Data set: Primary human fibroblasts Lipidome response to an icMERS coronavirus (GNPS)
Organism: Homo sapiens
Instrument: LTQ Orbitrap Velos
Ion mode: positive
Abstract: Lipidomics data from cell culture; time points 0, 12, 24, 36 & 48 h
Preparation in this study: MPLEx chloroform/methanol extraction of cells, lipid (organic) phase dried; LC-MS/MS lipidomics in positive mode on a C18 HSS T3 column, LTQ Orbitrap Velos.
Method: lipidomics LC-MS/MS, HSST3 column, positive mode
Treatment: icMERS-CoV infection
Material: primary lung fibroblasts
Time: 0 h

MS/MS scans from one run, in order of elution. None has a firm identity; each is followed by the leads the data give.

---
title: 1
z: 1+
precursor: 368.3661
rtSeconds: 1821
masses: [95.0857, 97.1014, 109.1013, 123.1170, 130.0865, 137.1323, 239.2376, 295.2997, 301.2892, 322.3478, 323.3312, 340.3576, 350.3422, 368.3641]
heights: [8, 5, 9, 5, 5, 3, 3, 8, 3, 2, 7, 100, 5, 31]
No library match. Formula: undetermined. Low-mass fragments fit 123.1170 C9H15+, 109.1013 C8H13+, 95.0857 C7H11+.

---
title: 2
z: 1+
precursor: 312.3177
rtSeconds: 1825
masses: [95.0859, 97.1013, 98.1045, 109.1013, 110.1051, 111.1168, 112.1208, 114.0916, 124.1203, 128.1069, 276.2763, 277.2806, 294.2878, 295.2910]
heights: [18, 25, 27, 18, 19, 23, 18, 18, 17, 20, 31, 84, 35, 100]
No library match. Formula: undetermined. Mass differences fit NH3 to 295.2910, H2O + NH3 to 277.2806. Low-mass fragments fit 111.1168 C8H15+, 109.1013 C8H13+, 97.1013 C7H13+, 95.0859 C7H11+.

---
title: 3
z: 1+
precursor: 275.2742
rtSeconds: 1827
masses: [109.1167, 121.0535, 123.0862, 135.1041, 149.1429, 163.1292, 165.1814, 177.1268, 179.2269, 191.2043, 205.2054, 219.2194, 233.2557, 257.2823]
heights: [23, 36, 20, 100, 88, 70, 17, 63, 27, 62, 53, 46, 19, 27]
Ion formula C20H35+; adduct and structure open. A better scan would help confirm this. Some main peaks are unassigned, so the spectrum may be mixed.

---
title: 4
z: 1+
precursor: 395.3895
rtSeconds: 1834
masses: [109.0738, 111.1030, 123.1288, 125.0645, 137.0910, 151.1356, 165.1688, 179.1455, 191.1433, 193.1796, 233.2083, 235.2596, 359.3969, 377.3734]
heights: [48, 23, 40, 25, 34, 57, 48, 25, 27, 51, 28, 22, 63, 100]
Ion formula C26H51O2+; adduct and structure open. A better scan would help confirm this. Some main peaks are unassigned, so the spectrum may be mixed.

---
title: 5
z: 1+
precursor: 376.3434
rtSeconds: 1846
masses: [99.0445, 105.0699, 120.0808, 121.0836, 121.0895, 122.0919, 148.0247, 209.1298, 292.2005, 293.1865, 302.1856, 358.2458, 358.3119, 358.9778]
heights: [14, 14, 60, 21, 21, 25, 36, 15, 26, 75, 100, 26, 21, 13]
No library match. Formula: undetermined. Low-mass fragments fit 120.0808 C8H10N+, 105.0699 C8H9+, 99.0445 C5H7O2+. Commonly read as 120.0808 (phenylalanine immonium), though other structures fit.

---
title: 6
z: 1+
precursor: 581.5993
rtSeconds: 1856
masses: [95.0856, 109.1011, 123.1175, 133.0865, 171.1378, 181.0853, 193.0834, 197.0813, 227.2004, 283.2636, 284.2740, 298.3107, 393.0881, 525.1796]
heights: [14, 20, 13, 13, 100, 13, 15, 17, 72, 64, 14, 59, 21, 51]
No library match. Candidate ion formulas, none certain: C37H77N2O2+ 0.21. Low-mass fragments fit 133.0865 C6H13O3+, 123.1175 C9H15+, 109.1011 C8H13+, 95.0856 C7H11+.

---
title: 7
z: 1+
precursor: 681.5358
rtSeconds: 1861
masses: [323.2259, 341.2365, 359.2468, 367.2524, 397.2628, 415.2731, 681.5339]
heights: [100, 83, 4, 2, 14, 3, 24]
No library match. Candidate ion formulas, none certain: C37H79O6P2+ 0.66. Top candidate: [M+H]+ of C37H78O6P2. If C37H79O6P2+: main product ions: 397.2628 C19H43O4P2+, 359.2468 C16H41O4P2+, 341.2365 C16H39O3P2+.

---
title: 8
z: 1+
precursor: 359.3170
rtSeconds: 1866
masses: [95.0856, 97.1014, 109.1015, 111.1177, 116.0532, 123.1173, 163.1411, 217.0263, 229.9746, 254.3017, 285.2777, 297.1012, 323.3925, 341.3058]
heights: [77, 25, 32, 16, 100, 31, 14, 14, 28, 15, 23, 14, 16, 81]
Main product ions: 341.3058 C21H41O3+, 123.1173 C9H15+, 109.1015 C8H13+, 95.0856 C7H11+. Ion formula C21H43O4+; adduct and structure open. Estimated probability 0.99.

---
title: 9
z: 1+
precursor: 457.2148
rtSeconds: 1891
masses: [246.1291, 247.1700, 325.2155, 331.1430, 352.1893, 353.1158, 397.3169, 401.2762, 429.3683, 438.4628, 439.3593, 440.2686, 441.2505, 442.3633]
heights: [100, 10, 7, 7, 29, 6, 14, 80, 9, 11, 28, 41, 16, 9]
Best ion formula, uncertain: C29H25N6+. A better scan would help confirm this.

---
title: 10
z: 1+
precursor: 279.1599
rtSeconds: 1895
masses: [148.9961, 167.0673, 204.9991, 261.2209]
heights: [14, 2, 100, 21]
Ion formula C16H23O4+; adduct and structure open. A better scan would help confirm this. Some main peaks are unassigned, so the spectrum may be mixed.

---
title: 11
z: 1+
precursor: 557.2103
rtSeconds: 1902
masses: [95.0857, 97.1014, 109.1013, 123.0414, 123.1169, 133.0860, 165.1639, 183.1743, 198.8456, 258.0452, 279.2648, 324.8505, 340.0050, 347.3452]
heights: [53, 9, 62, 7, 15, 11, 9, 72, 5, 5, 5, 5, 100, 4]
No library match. Formula: undetermined. Low-mass fragments fit 165.1639 C12H21+, 123.1169 C9H15+, 109.1013 C8H13+, 97.1014 C7H13+, 95.0857 C7H11+.

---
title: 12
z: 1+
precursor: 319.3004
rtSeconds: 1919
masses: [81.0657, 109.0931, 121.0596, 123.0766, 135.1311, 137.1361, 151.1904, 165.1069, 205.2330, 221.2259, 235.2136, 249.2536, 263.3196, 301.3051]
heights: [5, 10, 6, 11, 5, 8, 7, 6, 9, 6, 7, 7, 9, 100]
Ion formula C22H39O+; adduct and structure open. A better scan would help confirm this. Some main peaks are unassigned, so the spectrum may be mixed.

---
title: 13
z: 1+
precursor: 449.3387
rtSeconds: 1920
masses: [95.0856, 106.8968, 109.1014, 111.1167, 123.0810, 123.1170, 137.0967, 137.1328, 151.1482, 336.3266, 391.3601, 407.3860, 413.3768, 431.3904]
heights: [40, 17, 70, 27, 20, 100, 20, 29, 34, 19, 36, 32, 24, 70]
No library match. Formula: undetermined. Low-mass fragments fit 151.1482 C11H19+, 137.1328 C10H17+, 137.0967 C9H13O+, 123.1170 C9H15+, 123.0810 C8H11O+, 111.1167 C8H15+, 109.1014 C8H13+, 95.0856 C7H11+.

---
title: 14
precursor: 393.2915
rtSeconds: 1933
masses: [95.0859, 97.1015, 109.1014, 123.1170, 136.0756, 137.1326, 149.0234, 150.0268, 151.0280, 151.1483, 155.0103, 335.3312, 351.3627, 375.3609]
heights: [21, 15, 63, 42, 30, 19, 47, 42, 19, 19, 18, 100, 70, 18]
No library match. Formula: undetermined. Low-mass fragments fit 151.1483 C11H19+, 137.1326 C10H17+, 123.1170 C9H15+, 109.1014 C8H13+, 97.1015 C7H13+, 95.0859 C7H11+.

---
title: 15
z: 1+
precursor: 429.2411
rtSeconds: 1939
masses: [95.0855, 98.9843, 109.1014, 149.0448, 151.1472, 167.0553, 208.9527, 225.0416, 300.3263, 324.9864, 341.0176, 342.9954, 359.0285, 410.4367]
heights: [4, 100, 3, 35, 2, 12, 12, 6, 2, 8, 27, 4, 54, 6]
Likely siloxane background ion. Estimated probability 0.95.

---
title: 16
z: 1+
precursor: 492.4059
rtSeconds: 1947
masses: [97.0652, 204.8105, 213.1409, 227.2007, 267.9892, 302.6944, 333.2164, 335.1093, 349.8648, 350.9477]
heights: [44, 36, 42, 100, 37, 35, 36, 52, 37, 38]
Fragment formulas: 227.2007 C14H27O2+, 97.0652 C6H9O+. Best ion formula, uncertain: C30H54NO4+.

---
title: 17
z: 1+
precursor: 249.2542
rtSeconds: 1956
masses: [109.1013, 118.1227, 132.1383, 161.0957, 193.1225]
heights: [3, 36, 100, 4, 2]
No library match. Formula: undetermined. Low-mass fragments fit 132.1383 C7H18NO+, 118.1227 C6H16NO+.

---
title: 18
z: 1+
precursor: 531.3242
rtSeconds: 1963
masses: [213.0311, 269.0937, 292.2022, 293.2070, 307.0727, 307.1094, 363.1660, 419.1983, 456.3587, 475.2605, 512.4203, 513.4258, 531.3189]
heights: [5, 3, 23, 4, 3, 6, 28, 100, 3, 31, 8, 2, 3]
Assigned ions: 475.2605 C27H40O5P+, 419.1983 C23H32O5P+. Best ion formula, uncertain: C31H48O5P+. Estimated probability 0.62.

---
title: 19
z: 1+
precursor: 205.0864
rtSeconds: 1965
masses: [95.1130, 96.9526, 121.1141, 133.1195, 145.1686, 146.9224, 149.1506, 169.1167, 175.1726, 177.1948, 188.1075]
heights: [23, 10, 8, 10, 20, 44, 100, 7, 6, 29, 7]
Ion formula C12H13O3+; adduct and structure open. A better scan would help confirm this. Some main peaks are unassigned, so the spectrum may be mixed.

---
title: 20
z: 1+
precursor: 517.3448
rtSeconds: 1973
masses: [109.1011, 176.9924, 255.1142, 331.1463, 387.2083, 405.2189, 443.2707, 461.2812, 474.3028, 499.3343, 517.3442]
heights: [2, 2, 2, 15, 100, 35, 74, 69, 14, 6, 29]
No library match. Candidate ion formulas, none certain: C33H45N2O3+ 0.57. Top candidate: [M+H]+ of C33H44N2O3. If C33H45N2O3+: peaks explained: 461.2812 C29H37N2O3+, 443.2707 C29H35N2O2+, 387.2083 C25H27N2O2+. Mass differences fit C4H8 to 461.2812.

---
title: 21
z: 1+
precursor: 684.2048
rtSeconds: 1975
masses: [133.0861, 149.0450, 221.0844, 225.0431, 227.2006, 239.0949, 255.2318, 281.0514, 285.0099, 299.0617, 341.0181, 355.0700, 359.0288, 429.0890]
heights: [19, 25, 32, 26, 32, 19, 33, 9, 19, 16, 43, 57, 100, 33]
Likely siloxane background ion. Estimated probability 0.95.

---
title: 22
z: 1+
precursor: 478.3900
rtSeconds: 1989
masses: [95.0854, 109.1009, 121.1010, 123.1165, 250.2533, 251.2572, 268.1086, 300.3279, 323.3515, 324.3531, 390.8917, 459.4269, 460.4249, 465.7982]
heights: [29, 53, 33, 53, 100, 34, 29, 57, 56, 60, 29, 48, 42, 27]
Peaks explained: 300.3279 C19H42NO+, 250.2533 C17H32N+, 123.1165 C9H15+, 121.1010 C9H13+, 109.1009 C8H13+, 95.0854 C7H11+. Ion formula C29H52NO4+; adduct and structure open.

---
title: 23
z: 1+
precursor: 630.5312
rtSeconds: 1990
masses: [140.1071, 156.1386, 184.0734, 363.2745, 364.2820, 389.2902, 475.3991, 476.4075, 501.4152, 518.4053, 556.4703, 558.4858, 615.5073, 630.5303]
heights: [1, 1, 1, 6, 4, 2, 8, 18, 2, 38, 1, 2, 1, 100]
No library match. Candidate ion formulas, none certain: C36H72NO7+ 0.81. If C36H72NO7+: main product ions: 518.4053 C28H56NO7+, 475.3991 C27H55O6+.

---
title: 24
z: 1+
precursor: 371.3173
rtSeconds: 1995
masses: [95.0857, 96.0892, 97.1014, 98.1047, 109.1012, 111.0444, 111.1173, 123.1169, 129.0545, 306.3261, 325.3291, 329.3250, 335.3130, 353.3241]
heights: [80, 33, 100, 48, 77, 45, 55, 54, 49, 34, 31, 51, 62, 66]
Likely formula C22H42O4 ([M+H]+, ion C22H43O4+). Likely class: Fatty Acyls. A better scan would help confirm this. Estimated probability 0.87.
Chance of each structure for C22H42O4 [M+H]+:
  Di(2-ethylhexyl) adipate, CCCCC(CC)COC(=O)CCCCC(=O)OCC(CC)CCCC: 0.12
  6-hexadecoxy-6-oxohexanoic acid, CCCCCCCCCCCCCCCCOC(=O)CCCCC(=O)O: 0.08
  6-(2-hexyldecoxy)-6-oxohexanoic acid, CCCCCCCCC(CCCCCC)COC(=O)CCCCC(=O)O: 0.03
  none of these: 0.77

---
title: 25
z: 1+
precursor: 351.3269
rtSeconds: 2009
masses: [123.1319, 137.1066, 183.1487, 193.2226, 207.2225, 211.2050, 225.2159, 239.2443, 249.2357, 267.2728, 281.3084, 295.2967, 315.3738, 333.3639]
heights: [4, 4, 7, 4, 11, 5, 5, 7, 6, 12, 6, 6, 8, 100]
Ion formula C23H43O2+; adduct and structure open. A better scan would help confirm this. Some main peaks are unassigned, so the spectrum may be mixed.

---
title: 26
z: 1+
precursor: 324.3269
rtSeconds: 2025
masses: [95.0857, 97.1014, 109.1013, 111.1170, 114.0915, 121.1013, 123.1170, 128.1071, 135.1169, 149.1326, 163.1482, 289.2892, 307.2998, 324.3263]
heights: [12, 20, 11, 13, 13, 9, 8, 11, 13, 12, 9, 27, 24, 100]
Main product ions: 307.2998 C21H39O+, 289.2892 C21H37+, 111.1170 C8H15+, 97.1014 C7H13+. Likely formula C21H41NO ([M+H]+, ion C21H42NO+). Likely class: Fatty Acyls. Estimated probability 0.94.

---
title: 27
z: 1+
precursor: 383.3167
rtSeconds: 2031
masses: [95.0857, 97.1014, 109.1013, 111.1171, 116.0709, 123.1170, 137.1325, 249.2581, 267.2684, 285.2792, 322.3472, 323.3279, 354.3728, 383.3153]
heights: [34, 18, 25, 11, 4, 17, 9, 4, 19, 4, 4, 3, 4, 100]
Fragments: 267.2684 C18H35O+, 123.1170 C9H15+, 111.1171 C8H15+, 109.1013 C8H13+, 97.1014 C7H13+, 95.0857 C7H11+. Best ion formula, uncertain: C23H43O4+. Estimated probability 0.56.

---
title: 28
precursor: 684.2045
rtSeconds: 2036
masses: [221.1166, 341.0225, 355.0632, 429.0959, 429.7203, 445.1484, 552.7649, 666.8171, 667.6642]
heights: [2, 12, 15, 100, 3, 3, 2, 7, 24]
Likely siloxane background ion. A better scan would help confirm this. Estimated probability 0.93.

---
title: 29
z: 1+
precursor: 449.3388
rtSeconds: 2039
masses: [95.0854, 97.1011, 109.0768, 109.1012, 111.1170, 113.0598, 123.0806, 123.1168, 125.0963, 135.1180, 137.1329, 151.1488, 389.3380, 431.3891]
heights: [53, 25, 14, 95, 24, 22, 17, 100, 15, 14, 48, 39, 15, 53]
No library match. Formula: undetermined. Low-mass fragments fit 151.1488 C11H19+, 137.1329 C10H17+, 123.1168 C9H15+, 111.1170 C8H15+, 109.1012 C8H13+, 109.0768 C6H9N2+, 97.1011 C7H13+, 95.0854 C7H11+.
